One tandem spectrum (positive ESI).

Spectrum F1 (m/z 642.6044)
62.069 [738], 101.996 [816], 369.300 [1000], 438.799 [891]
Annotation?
Tentative composition C39H80NO5+. Much of the strong signal is not assigned to this ion.

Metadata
Organism or sample type: Homo sapiens
Mass spectrometer: Thermo Q Exactive Orbitrap
Strain: 22Rv1
Extract: butanol-methanol 1:1
Material: prostate cancer cells
Genotype: THEM6 knockout 1 (CRISPR)
Run details: chromatography: Reversed phase; Acquity CSH C18 (100 x 2.1mm, 1.7um); condition: 22rv1_T6_KO1
Data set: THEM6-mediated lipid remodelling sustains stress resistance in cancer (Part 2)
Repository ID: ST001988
